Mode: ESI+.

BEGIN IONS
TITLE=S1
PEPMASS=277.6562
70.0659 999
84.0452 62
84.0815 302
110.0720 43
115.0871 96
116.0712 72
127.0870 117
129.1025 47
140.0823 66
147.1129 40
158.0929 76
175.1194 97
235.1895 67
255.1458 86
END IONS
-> By mass alone: 70.0659 C4H8N+. Possible markers: 70.0659 (proline immonium). No formula scored well. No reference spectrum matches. Retention 8.5 min. Collision energy 35.

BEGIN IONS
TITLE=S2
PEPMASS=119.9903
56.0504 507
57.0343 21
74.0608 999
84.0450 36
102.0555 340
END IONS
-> No formula scored well. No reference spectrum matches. The spectrum may be mixed. Retention 8.6 min. Collision energy 35.

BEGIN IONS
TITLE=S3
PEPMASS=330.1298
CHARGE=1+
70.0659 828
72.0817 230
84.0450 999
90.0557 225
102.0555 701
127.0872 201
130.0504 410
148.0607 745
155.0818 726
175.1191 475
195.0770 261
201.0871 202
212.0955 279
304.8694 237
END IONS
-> Precursor loses C5H7NO3 to 201.0871. By mass alone: 155.0818 C7H11N2O2+, 130.0504 C5H8NO3+, 127.0872 C6H11N2O+, 102.0555 C4H8NO2+, 90.0557 C3H8NO2+, 84.0450 C4H6NO+, 70.0659 C4H8N+. Possible markers: 84.0450 (glutamate or glutamine fragment), 70.0659 (proline immonium). No formula scored well. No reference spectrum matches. Retention 8.6 min. Collision energy 35.

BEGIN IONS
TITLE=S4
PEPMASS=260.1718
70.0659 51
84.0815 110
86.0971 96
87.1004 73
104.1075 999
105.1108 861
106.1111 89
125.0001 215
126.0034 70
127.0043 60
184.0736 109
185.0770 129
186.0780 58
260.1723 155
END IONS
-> No formula scored well. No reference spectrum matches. The spectrum may be mixed. Retention 8.7 min. Collision energy 35.

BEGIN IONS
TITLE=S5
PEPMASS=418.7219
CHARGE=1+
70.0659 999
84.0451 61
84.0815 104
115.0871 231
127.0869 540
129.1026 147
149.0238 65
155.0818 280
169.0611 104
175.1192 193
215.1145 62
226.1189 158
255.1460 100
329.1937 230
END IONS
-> By mass alone: 169.0611 C7H9N2O3+, 155.0818 C7H11N2O2+, 129.1026 C6H13N2O+, 127.0869 C6H11N2O+, 115.0871 C5H11N2O+, 84.0815 C5H10N+, 84.0451 C4H6NO+, 70.0659 C4H8N+. Possible markers: 70.0659 (proline immonium). No formula scored well. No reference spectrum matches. Retention 8.7 min. Collision energy 35.

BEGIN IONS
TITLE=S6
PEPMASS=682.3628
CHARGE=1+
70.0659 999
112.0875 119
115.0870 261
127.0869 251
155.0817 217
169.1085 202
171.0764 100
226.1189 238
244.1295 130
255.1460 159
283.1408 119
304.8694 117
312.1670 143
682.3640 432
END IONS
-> Tentative formulas, best first: C34H46F2N9O4+ (score 0.88, explains 96%). If right, neutral C34H45F2N9O4, [M+H]+. Under C34H46F2N9O4+: fragment formulas: 312.1670 C13H22N5O4+, 283.1408 C12H19N4O4+, 255.1460 C11H19N4O3+, 171.0764 C7H11N2O3+, 169.1085 C7H13N4O+, 155.0817 C7H11N2O2+, 127.0869 C6H11N2O+, 115.0870 C5H11N2O+, 112.0875 C5H10N3+, 70.0659 C4H8N+. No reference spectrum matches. Retention 8.7 min. Collision energy 35.

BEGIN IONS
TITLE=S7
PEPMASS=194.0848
56.0503 24 C3H6N+
58.0660 26 C3H8N+
59.0500 26 C3H7O+
70.0659 20
71.0737 39
72.0816 500 C4H10N+
73.0849 14
123.0114 276 C3H7O3S+ loss of C4H9N
135.0443 118
141.0219 15
147.0807 23
148.0434 12
163.0390 33
194.0849 999 C7H16NO3S+ (precursor)
END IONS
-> [M+H-H2O]+ of C7H17NO4S; a weak lead is 3-[2-hydroxypropyl(methyl)amino]propane-1-sulfonic acid, CC(O)CN(C)CCCS(=O)(=O)O or something close to it. Retention 8.9 min. Collision energy 35.
Possible structures for C7H17NO4S [M+H-H2O]+ (probability): 27% 3-[2-hydroxypropyl(methyl)amino]propane-1-sulfonic acid, CC(O)CN(C)CCCS(=O)(=O)O; 3% C[N+](C)(CCO)CCCS(=O)(=O)[O-]; 70% none of these

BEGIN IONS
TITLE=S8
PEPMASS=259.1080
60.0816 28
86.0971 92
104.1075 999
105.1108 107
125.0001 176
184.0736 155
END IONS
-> By mass alone: 104.1075 C5H14NO+, 86.0971 C5H12N+. Possible markers: 104.1075 (choline). Tentative formulas, best first: C14H15N2O3+ (score 0.63, explains 48%). If right, neutral C14H14N2O3, [M+H]+. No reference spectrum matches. The spectrum may be mixed. Retention 8.9 min. Collision energy 35.

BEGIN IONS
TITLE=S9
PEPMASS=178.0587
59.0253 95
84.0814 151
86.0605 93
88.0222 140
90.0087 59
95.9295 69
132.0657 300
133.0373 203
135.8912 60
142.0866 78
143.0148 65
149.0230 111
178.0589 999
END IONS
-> C6H9N3NaO2+; most likely C6H9N3O2 as [M+Na]+. No structure assigned. Retention 8.9 min. Collision energy 35.

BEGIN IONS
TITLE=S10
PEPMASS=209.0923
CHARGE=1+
87.0447 725 C4H7O2+
106.0292 72 C6H4NO+
123.0556 999 C6H7N2O+ loss of C4H6O2
124.0588 30
209.0923 578 C10H13N2O3+ (precursor)
END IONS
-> [M]+ of C10H13N2O3, probably 4-(3-carbamoylpyridin-1-ium-1-yl)butanoic acid, NC(=O)c1ccc[n+](CCCC(=O)O)c1. Retention 9.0 min. Collision energy 35.
Possible structures for C10H13N2O3 [M]+ (probability): 72% 4-(3-carbamoylpyridin-1-ium-1-yl)butanoic acid, NC(=O)c1ccc[n+](CCCC(=O)O)c1; 28% none of these

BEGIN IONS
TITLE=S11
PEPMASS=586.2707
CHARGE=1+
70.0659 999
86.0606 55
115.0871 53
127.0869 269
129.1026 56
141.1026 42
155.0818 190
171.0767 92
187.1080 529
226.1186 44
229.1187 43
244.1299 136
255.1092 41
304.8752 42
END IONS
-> By mass alone: 171.0767 C7H11N2O3+, 155.0818 C7H11N2O2+, 129.1026 C6H13N2O+, 127.0869 C6H11N2O+, 115.0871 C5H11N2O+, 86.0606 C4H8NO+, 70.0659 C4H8N+. Possible markers: 70.0659 (proline immonium). Tentative formulas, best first: C37H36N3O4+ (score 0.44, explains 87%). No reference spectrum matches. Retention 9.0 min. Collision energy 35.

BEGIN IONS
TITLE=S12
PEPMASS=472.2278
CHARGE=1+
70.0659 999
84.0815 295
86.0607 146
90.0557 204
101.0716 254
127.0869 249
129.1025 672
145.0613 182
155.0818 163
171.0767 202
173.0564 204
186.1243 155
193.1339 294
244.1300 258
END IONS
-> By mass alone: 173.0564 C6H9N2O4+, 171.0767 C7H11N2O3+, 155.0818 C7H11N2O2+, 145.0613 C5H9N2O3+, 129.1025 C6H13N2O+, 127.0869 C6H11N2O+, 101.0716 C4H9N2O+, 90.0557 C3H8NO2+, 86.0607 C4H8NO+, 84.0815 C5H10N+, 70.0659 C4H8N+. Possible markers: 84.0815 (lysine or pipecolate immonium), 70.0659 (proline immonium). No formula scored well. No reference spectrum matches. Retention 9.1 min. Collision energy 35.

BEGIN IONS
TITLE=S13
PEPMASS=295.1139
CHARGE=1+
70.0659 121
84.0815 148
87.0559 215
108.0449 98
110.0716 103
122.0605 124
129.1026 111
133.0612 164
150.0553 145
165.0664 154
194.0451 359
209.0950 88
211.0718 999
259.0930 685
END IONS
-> Precursor loses 2 H2O to 259.0930, C6H10O5 to 133.0612. By mass alone: 129.1026 C6H13N2O+, 110.0716 C5H8N3+, 87.0559 C3H7N2O+, 84.0815 C5H10N+, 70.0659 C4H8N+. No formula scored well. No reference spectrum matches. Retention 9.1 min. Collision energy 35.

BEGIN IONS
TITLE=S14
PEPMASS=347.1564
84.0451 142 C4H6NO+
84.0815 60 C5H10N+
90.0556 115 C3H8NO2+
97.0290 61 C5H5O2+
101.0715 222 C4H9N2O+
102.0555 236 C4H8NO2+
129.0662 170 C5H9N2O2+
129.1027 90 C6H13N2O+
130.0501 37
136.0620 999
155.0816 41 C7H11N2O2+
173.0923 33
201.0873 321 C8H13N2O4+
241.0820 35
END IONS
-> C13H23N4O7+; most likely C13H22N4O7 as [M+H]+. No structure assigned. Retention 9.1 min. Collision energy 35.

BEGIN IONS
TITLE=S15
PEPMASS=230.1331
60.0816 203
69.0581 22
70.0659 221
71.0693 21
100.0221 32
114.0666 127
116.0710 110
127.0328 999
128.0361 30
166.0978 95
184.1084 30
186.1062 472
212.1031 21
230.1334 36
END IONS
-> The ion is C9H17N4O3+. The selected precursor is its M+1 isotope peak. The spectrum may be mixed. Retention 9.2 min. Collision energy 35.

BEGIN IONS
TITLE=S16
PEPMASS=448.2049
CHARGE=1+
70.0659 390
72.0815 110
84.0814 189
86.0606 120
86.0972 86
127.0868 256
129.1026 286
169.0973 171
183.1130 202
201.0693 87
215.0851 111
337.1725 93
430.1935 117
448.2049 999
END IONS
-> By mass alone: 129.1026 C6H13N2O+, 127.0868 C6H11N2O+, 86.0972 C5H12N+, 86.0606 C4H8NO+, 84.0814 C5H10N+, 72.0815 C4H10N+, 70.0659 C4H8N+. Possible markers: 86.0972 (leucine or isoleucine immonium), 84.0814 (lysine or pipecolate immonium), 70.0659 (proline immonium). Tentative formulas, best first: C17H30N5O9+ (score 0.27, explains 91%). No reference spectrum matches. Retention 9.3 min. Collision energy 35.

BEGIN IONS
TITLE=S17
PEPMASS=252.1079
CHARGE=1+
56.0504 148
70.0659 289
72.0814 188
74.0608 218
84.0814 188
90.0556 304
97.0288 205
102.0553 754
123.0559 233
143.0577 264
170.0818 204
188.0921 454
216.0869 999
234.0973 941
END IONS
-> Precursor loses H2O to 234.0973, 2 H2O to 216.0869, CH2O2 + H2O to 188.0921, C6H10O5 to 90.0556. By mass alone: 123.0559 C6H7N2O+, 102.0553 C4H8NO2+, 90.0556 C3H8NO2+, 84.0814 C5H10N+, 74.0608 C3H8NO+, 72.0814 C4H10N+, 70.0659 C4H8N+. Possible markers: 84.0814 (lysine or pipecolate immonium), 70.0659 (proline immonium). No formula scored well. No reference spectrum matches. Retention 9.3 min. Collision energy 35.

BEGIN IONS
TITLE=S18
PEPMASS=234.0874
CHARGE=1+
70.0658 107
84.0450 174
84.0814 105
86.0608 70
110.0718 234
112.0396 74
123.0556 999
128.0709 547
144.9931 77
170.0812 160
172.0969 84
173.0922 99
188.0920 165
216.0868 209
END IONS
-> By mass alone: 128.0709 C6H10NO2+, 123.0556 C6H7N2O+, 112.0396 C5H6NO2+, 110.0718 C5H8N3+, 86.0608 C4H8NO+, 84.0814 C5H10N+, 84.0450 C4H6NO+, 70.0658 C4H8N+. Possible markers: 110.0718 (histidine immonium), 84.0450 (glutamate or glutamine fragment). No formula scored well. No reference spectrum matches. Retention 9.3 min. Collision energy 35.

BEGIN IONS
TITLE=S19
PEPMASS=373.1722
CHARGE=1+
70.0659 257 C4H8N+
81.0341 76 C5H5O+
84.0452 135 C4H6NO+
84.0814 763 C5H10N+
109.0290 134 C6H5O2+
110.0718 98 C5H8N3+
129.1025 539 C6H13N2O+
130.0865 541 C6H12NO2+
147.1130 378 C6H15N2O2+
181.0609 188 C8H9N2O3+
209.0563 83 C9H9N2O4+
226.1187 123 C10H16N3O3+
262.1402 106 C10H20N3O5+
373.1719 999 C15H25N4O7+ (precursor)
END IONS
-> [M+H-H2O]+ of C15H26N4O8; a weak lead is Glu-Asp-Lys, NCCCCC(NC(=O)C(CC(=O)O)NC(=O)C(N)CCC(=O)O)C(=O)O or something close to it. Retention 9.5 min. Collision energy 35.
Possible structures (probability): 9% Glu-Asp-Lys, NCCCCC(NC(=O)C(CC(=O)O)NC(=O)C(N)CCC(=O)O)C(=O)O as [M+H-H2O]+; 7% PyroGlu-Asp-Lys, NCCCCC(NC(=O)C(CC(=O)O)NC(=O)C1CCC(=O)N1)C(=O)O as [M+H]+; 84% none of these

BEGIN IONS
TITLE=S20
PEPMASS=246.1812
70.0659 999 C4H8N+
71.0692 203
72.0814 83 C4H10N+
84.0450 91 C4H6NO+
84.0814 199 C5H10N+
112.1125 180 C7H14N+
129.1024 80 C6H13N2O+
134.0450 78
136.0621 133
149.0712 243
154.0864 96 C8H12NO2+ loss of C3H12N2O
172.0972 159 C8H14NO3+ loss of C3H10N2
229.1548 354 C11H21N2O3+ loss of NH3
246.1815 947 C11H24N3O3+ (precursor)
END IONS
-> Tentatively N8-succinylspermidine, NCCCNCCCCNC(=O)CCC(=O)O (C11H23N3O3, [M+H]+). Retention 9.5 min. Collision energy 35.
Possible structures for C11H23N3O3 [M+H]+ (probability): 60% N8-succinylspermidine, NCCCNCCCCNC(=O)CCC(=O)O; 5% 4-[4-aminobutyl(3-aminopropyl)amino]-4-oxobutanoic acid, NCCCCN(CCCN)C(=O)CCC(=O)O; 35% none of these

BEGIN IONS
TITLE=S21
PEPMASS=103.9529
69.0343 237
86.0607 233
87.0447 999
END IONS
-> No formula scored well. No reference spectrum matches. The spectrum may be mixed. Retention 9.6 min. Collision energy 35.

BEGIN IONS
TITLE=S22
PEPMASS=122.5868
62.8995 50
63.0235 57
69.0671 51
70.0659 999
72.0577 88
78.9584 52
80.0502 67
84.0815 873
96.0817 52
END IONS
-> No formula scored well. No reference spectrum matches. Retention 9.6 min. Collision energy 35.

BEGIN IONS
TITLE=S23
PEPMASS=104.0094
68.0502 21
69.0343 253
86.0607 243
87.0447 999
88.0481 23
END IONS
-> No formula scored well. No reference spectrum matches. The spectrum may be mixed. Retention 9.7 min. Collision energy 35.

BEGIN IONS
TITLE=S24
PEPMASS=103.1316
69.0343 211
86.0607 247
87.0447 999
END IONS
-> No formula scored well. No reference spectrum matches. The spectrum may be mixed. Retention 9.7 min. Collision energy 35.

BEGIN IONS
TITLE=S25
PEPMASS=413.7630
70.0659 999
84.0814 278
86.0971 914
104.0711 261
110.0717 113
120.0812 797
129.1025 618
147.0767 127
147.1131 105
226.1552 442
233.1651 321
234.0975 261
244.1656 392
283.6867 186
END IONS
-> By mass alone: 147.1131 C6H15N2O2+, 147.0767 C5H11N2O3+, 129.1025 C6H13N2O+, 120.0812 C8H10N+, 110.0717 C5H8N3+, 104.0711 C4H10NO2+, 86.0971 C5H12N+, 84.0814 C5H10N+, 70.0659 C4H8N+. Possible markers: 120.0812 (phenylalanine immonium), 86.0971 (leucine or isoleucine immonium), 84.0814 (lysine or pipecolate immonium). No formula scored well. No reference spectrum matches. Retention 9.7 min. Collision energy 35.

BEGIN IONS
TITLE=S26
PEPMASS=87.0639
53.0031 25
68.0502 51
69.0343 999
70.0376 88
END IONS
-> No formula scored well. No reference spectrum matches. The spectrum may be mixed. Retention 9.7 min. Collision energy 35.

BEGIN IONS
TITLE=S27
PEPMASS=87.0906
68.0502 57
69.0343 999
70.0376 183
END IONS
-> No formula scored well. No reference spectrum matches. The spectrum may be mixed. Retention 9.7 min. Collision energy 35.

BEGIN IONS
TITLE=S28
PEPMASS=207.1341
81.0214 51
86.0607 144 C4H8NO+
87.0447 520 C4H7O2+
100.0488 66
100.0995 56
104.0711 999 C4H10NO2+
112.9199 59
124.9805 56
132.8927 54
160.1962 60
173.7935 55
188.0236 55
192.0141 54
204.0008 150
END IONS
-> Ion formula probably C8H19N2O4+. This scan alone may not settle the call. Retention 9.7 min. Collision energy 35.

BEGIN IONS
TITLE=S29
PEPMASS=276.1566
70.0659 230 C4H8N+
84.0451 370 C4H6NO+
84.0816 270 C5H10N+
101.0715 303 C4H9N2O+
102.0555 276 C4H8NO2+
129.0664 191 C5H9N2O2+
129.1026 210 C6H13N2O+
130.0502 421 C5H8NO3+
148.0606 639 C5H10NO4+
187.0717 208 C7H11N2O4+ loss of C4H11NO
205.0825 457 C7H13N2O5+ loss of C4H9N
234.1855 236
240.1357 319 C11H18N3O3+ loss of 2 H2O
258.1469 999
END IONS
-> Ion formula probably C11H22N3O5+. The spectrum may be mixed. Retention 9.7 min. Collision energy 35.

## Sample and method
Species: Bacteroides fragilis
Mass spectrometer: Thermo Q-Exactive HF
Sample metadata: strain: ATCC 25285; method: HILIC-HRMS; treatment: 13C-labelled inulin tracer; material: microbial cells; time: 24 h
Study: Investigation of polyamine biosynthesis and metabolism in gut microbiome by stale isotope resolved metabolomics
